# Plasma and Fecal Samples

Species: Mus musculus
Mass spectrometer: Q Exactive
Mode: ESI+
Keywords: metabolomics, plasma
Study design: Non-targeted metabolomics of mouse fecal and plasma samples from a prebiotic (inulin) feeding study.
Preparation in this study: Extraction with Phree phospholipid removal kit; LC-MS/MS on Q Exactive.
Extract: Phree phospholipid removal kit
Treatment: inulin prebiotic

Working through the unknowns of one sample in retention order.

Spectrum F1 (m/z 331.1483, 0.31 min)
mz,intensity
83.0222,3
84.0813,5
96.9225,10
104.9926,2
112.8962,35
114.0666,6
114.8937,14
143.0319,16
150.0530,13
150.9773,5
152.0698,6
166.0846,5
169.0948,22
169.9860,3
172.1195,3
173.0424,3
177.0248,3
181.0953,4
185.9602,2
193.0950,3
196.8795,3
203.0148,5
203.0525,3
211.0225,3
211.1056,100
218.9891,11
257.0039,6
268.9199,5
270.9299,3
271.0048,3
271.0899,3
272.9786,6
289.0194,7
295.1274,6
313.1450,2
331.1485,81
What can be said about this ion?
Likely fructosyl-lysine, NC(CCCCNCC(=O)C(O)C(O)C(O)CO)C(=O)O (C12H24N2O7, [M+Na]+). Likely class: Carboxylic acids and derivatives. Another ion of the same compound would help confirm this.
Peak formulas, by exact mass: 331.1485 C12H24N2NaO7+ precursor; 211.1056 C8H16N2NaO3+ (loss of C4H8O4); 181.0953 C7H14N2NaO2+ (loss of C5H10O5); 169.0948 C6H14N2NaO2+ (loss of C6H10O5); 166.0846 C7H13NNaO2+ (loss of C5H11NO5); 150.0530 C6H9NNaO2+ (loss of C6H15NO5); 143.0319 C4H8NaO4+ (loss of C8H16N2O3); 84.0813 C5H10N+

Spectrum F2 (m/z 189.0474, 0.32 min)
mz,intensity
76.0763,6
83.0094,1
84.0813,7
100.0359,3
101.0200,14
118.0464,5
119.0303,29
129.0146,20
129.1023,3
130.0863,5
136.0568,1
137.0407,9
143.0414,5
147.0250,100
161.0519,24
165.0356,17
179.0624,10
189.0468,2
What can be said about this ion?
Reads as magnesium adduct ion (MgC3H9N4O4+).

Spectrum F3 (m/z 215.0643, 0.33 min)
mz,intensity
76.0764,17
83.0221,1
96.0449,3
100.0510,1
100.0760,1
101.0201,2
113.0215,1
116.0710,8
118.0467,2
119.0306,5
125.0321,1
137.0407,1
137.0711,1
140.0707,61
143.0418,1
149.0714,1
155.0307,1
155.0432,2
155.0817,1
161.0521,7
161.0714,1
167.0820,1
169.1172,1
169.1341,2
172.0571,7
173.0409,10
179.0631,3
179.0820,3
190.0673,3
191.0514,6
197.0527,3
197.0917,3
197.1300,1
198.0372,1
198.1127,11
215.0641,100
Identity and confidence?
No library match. No confident formula. By mass alone: 116.0710 C5H10NO2+, 76.0764 C3H10NO+.
